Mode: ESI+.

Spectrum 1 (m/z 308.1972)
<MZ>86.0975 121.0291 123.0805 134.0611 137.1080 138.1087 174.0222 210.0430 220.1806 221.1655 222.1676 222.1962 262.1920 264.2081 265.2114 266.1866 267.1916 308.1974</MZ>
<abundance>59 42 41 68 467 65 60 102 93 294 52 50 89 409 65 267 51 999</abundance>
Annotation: Mass differences fit C2H2O to 266.1866, CO2 to 264.2081, CH2O2 to 262.1920, C3H2O3 to 222.1962. Ion C16H26N3O3+, likely [M+H]+ of C16H25N3O3; structure open. Class: Carboxylic acids and derivatives. A better scan would help confirm this. tR 2.0 min.

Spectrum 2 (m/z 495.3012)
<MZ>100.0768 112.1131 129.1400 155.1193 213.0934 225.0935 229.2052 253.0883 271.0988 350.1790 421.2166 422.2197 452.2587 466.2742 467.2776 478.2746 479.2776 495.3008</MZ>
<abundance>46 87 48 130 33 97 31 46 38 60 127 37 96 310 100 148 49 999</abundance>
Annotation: Mass differences fit NH3 to 478.2746. Ion C28H39N4O4+, likely [M+H]+ of C28H38N4O4; structure open. Class: Macrolactams. tR 3.1 min.
Candidates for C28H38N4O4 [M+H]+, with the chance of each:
  O=C1CC2NCCCNCCCCN(CCCN1)C(=O)CCc1ccc(O)c(c1)Oc1ccc2cc1 (in silico) 0.17
  none of these 0.83

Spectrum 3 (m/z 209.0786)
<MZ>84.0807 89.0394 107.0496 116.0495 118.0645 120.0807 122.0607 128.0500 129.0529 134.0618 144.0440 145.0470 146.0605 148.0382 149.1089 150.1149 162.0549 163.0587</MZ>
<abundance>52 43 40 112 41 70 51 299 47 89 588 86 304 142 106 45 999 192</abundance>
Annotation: No annotation. tR 1.0 min.

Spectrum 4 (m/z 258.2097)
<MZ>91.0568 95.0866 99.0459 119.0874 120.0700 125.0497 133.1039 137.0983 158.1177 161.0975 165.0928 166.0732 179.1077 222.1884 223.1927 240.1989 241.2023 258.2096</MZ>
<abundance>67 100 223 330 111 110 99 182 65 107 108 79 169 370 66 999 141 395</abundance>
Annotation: Mass differences fit H2O to 240.1989, 2 H2O to 222.1884. Ion C14H28NO3+, likely [M+H]+ of C14H27NO3; structure open. A better scan would help confirm this. tR 3.3 min.
Candidates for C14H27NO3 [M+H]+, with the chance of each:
  CC1NC(CCCCCCCC(=O)O)CCC1O 0.05
  CCCCCC(O)C=CCNC(C(=O)O)C(C)C 0.03
  none of these 0.92

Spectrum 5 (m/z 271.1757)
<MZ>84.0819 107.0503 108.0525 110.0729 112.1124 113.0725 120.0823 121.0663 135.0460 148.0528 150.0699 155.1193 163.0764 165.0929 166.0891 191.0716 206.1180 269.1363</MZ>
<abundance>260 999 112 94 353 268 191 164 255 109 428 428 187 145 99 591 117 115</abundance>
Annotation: Fragments with one fitting formula: 113.0725 C5H9N2O+, 112.1124 C7H14N+, 84.0819 C5H10N+. Possible markers: 84.0819 (lysine or pipecolate immonium). tR 3.2 min.

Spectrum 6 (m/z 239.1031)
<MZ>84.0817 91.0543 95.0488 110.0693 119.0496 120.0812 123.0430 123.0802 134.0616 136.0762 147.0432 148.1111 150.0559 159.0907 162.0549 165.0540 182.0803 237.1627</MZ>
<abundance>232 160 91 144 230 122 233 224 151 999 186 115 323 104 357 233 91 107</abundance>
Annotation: Likely Gly-Tyr, NCC(=O)NC(Cc1ccc(O)cc1)C(=O)O or a close isomer (C11H14N2O4, [M+H]+). Class: Carboxylic acids and derivatives. tR 0.6 min.
Candidates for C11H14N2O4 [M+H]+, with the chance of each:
  Gly-Tyr, NCC(=O)NC(Cc1ccc(O)cc1)C(=O)O 0.81
  none of these 0.19

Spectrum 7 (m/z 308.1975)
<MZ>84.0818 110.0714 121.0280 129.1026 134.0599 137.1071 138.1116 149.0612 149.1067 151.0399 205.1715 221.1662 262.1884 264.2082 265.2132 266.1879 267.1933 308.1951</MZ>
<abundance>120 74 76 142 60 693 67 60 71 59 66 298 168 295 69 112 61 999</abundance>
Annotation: Mass differences fit C2H2O to 266.1879, CO2 to 264.2082. Ion C16H26N3O3+, likely [M+H]+ of C16H25N3O3; structure open. A better scan would help confirm this. tR 1.5 min.

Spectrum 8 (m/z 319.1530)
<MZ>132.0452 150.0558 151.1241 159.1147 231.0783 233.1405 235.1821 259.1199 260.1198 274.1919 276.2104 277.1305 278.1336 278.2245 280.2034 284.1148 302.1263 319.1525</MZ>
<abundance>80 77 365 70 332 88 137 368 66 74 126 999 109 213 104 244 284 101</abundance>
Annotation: Mass differences fit NH3 to 302.1263, H2O + NH3 to 284.1148. Ion formula probably C14H19N6O3+. A better scan would help confirm this. tR 2.7 min.

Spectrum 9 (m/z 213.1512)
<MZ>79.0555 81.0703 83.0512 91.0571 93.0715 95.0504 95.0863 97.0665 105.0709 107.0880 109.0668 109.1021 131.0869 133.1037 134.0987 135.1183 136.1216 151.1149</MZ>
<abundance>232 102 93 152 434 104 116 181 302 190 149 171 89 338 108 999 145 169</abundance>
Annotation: Ion formula probably C12H21O3+. A better scan would help confirm this. tR 3.3 min.
Candidates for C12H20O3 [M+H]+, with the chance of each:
  Dihydrojasmonic Acid, CCCCCC1C(=O)CCC1CC(=O)O 0.14
  none of these 0.86

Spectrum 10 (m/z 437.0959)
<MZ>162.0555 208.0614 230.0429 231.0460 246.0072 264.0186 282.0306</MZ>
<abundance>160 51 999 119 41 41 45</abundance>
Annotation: Ion formula probably C20H18N2NaO8+. tR 2.3 min.

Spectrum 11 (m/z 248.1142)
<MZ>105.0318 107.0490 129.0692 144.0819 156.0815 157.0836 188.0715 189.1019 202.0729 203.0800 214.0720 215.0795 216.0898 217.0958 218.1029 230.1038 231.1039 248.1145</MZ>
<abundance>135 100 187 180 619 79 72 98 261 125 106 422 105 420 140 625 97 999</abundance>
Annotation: Mass differences fit H2O to 230.1038, CH2O to 218.1029, CH4O to 216.0898, C2H6O to 202.0729. Ion C11H14N5O2+, likely [M+H]+ of C11H13N5O2; structure open. tR 2.1 min.
Candidates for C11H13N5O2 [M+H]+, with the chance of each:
  CC(CO)c1cn2c3nc[nH]c3c(=O)n(C)c2n1 (in silico) 0.14
  none of these 0.86

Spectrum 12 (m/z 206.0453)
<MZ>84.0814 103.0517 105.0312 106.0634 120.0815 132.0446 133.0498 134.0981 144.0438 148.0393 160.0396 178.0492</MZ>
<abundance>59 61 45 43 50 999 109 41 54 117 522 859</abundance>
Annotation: Mass differences fit CO to 178.0492, CH2O2 to 160.0396, C2H2O3 to 132.0446. Main product ions: 178.0492 C9H8NO3+, 160.0396 C9H6NO2+, 132.0446 C8H6NO+. Likely xanthurenic acid, O=C(O)c1cc(O)c2cccc(O)c2n1 (C10H7NO4, [M+H]+). Class: Quinolines and derivatives. tR 1.8 min.
Candidates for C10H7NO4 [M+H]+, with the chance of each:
  xanthurenic acid, O=C(O)c1cc(O)c2cccc(O)c2n1 0.74
  none of these 0.26

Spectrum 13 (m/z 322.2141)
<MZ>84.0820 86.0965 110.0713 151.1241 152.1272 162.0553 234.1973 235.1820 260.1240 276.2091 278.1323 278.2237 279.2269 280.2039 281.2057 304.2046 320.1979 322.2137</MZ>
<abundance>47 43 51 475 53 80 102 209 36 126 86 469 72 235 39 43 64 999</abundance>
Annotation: Mass differences fit C2H2O to 280.2039, CO2 to 278.2237, CH2O2 to 276.2091. Ion formula probably C17H28N3O3+. A better scan would help confirm this. tR 2.7 min.

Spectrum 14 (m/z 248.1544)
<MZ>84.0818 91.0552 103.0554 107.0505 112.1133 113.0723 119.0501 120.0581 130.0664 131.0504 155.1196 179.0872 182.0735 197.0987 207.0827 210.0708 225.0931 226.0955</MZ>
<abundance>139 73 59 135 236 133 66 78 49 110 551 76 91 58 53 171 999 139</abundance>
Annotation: Fragments with one fitting formula: 113.0723 C5H9N2O+, 112.1133 C7H14N+, 84.0818 C5H10N+. tR 3.1 min.

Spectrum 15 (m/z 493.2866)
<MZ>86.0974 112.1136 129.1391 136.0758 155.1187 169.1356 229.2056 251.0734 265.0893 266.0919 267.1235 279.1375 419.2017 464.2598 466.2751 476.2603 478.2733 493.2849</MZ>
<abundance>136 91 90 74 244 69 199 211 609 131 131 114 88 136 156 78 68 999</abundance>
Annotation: Mass differences fit NH3 to 476.2603, HCN to 466.2751. Fragments: 466.2751 C27H36N3O4+, 464.2598 C27H34N3O4+, 251.0734 C16H11O3+, 229.2056 C11H25N4O+, 155.1187 C8H15N2O+, 86.0974 C5H12N+. [M+H]+ of C28H36N4O4; a weak lead is O=C1CC2NCCCNCCCCN(CCCN1)C(=O)C1c3c(cccc32)OC1c1ccc(O)cc1 or something close to it. tR 3.2 min.
Candidates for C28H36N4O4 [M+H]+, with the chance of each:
  O=C1C2c3cc(ccc3OC2c2ccc(O)cc2)C2CC(O)=NCCCN1CCCCNCCCN2 0.27
  O=C1CC2NCCCNCCCCN(CCCN1)C(=O)C=Cc1ccc(O)c(c1)Oc1ccc2cc1 0.15
  O=C1CC2NCCCNCCCCN(CCCN1)C(=O)C1c3c(cccc32)OC1c1ccc(O)cc1 0.14
  none of these 0.44

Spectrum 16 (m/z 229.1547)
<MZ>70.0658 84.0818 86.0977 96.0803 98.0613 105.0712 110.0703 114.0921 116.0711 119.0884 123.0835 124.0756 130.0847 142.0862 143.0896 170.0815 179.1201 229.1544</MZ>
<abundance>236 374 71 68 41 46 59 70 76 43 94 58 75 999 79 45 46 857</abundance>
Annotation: Tentatively Tmap, CC(C(=O)N1CCCC1C(=O)[O-])[N+](C)(C)C (C11H21N2O3, [M]+). Class: Carboxylic acids and derivatives. tR 0.5 min.
Candidates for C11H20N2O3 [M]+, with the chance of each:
  Tmap, CC(C(=O)N1CCCC1C(=O)[O-])[N+](C)(C)C 0.66
  none of these 0.34

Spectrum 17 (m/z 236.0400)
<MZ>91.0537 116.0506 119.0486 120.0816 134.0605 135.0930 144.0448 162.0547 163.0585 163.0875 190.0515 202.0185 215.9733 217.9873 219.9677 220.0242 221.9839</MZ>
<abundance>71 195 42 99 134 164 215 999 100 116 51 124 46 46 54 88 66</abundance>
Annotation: Ranked ion formulas (unconfirmed): C11H10NO3S+ 0.24. tR 2.4 min.

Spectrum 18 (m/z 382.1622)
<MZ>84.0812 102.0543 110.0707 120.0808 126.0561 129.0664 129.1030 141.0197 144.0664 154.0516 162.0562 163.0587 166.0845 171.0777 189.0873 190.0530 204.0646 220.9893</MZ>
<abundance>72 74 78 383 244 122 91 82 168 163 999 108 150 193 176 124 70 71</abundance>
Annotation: Fragments: 171.0777 C7H11N2O3+, 162.0562 C9H8NO2+, 126.0561 C6H8NO2+, 120.0808 C8H10N+. [M+H]+ of C17H23N3O7; a weak lead is Glu-Ser-Phe, NC(CCC(=O)O)C(=O)NC(CO)C(=O)NC(Cc1ccccc1)C(=O)O or something close to it. tR 2.3 min.
Candidates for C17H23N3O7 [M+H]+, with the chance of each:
  Ser-Glu-Phe, NC(CO)C(=O)NC(CCC(=O)O)C(=O)NC(Cc1ccccc1)C(=O)O 0.30
  Glu-Ser-Phe, NC(CCC(=O)O)C(=O)NC(CO)C(=O)NC(Cc1ccccc1)C(=O)O 0.05
  Asp-Thr-Phe, CC(O)C(NC(=O)C(N)CC(=O)O)C(=O)NC(Cc1ccccc1)C(=O)O 0.05
  none of these 0.60

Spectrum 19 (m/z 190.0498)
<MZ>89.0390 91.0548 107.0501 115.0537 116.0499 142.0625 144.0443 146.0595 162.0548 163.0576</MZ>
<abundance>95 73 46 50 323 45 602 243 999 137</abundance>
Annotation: Mass differences fit CO to 162.0548, CO2 to 146.0595, CH2O2 to 144.0443, C2H2O3 to 116.0499. Tentatively Kynurenic acid, O=C(O)c1cc(=O)c2ccccc2[nH]1 (C10H7NO3, [M+H]+). Class: Quinolines and derivatives. tR 2.2 min.
Candidates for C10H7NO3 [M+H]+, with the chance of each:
  Kynurenic acid, O=C(O)c1cc(=O)c2ccccc2[nH]1 0.68
  8-hydroxy-2-quinolinecarboxylic acid, O=C(O)c1ccc2cccc(O)c2n1 0.05
  none of these 0.27

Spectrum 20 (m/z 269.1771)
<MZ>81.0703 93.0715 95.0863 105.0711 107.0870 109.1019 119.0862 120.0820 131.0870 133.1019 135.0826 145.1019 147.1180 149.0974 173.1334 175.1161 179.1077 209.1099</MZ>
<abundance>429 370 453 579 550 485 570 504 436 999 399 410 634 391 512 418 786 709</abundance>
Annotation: Fragments with one fitting formula: 147.1180 C11H15+, 107.0870 C8H11+, 93.0715 C7H9+. tR 3.0 min.

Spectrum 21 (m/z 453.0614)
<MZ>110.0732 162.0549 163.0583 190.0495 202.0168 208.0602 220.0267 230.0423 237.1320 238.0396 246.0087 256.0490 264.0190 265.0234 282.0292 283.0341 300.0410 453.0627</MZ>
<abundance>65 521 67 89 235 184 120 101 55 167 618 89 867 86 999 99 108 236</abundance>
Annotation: Ranked ion formulas (unconfirmed): C18H17N2O10S+ 0.23; C11H22N2O13PS+ 0.08. tR 2.4 min.

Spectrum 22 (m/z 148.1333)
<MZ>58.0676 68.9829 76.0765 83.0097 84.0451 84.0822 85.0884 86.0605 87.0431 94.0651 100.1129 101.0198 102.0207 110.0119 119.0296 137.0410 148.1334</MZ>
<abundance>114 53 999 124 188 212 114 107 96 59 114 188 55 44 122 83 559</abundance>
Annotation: Fragments: 84.0822 C5H10N+, 76.0765 C3H10NO+. Ion formula probably C7H18NO2+. tR 0.3 min.

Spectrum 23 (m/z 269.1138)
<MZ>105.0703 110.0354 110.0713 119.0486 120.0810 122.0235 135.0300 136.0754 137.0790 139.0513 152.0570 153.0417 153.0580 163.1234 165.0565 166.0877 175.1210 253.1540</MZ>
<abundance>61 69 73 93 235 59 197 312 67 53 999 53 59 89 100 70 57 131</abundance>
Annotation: Main product ions: 152.0570 C4H10NO5+, 136.0754 C8H10NO+. [M+H]+ of C12H16N2O5; a weak lead is Ser-Tyr, NC(CO)C(=O)NC(Cc1ccc(O)cc1)C(=O)O or something close to it. tR 0.6 min.
Candidates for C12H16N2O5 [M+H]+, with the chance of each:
  Ser-Tyr, NC(CO)C(=O)NC(Cc1ccc(O)cc1)C(=O)O 0.26
  none of these 0.74

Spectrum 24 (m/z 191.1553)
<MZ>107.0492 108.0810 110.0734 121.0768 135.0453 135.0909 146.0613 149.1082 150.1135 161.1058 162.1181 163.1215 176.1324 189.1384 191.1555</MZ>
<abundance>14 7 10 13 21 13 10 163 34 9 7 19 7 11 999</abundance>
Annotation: Mass differences fit C3H6 to 149.1082. Composition C12H19N2+; not identified further. A better scan would help confirm this. tR 2.7 min.

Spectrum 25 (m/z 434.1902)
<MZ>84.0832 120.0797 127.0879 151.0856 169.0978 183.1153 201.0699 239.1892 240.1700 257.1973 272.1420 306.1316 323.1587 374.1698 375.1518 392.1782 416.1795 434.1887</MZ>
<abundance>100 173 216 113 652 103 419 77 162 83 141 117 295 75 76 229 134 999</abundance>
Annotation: Mass differences fit H2O to 416.1795, C2H2O to 392.1782, C2H4O2 to 374.1698. Ion C17H32N5O4S2+, likely [M+H]+ of C17H31N5O4S2; structure open. A better scan would help confirm this. tR 0.6 min.

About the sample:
Species: Mus musculus
Instrument: maXis
Preparation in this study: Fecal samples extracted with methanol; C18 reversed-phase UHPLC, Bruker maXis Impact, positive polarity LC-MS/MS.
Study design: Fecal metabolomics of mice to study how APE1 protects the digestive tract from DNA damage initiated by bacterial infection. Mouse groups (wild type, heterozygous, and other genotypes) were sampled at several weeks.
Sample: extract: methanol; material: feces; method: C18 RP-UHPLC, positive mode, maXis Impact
Dataset: SEED Mouse Fecal
Repository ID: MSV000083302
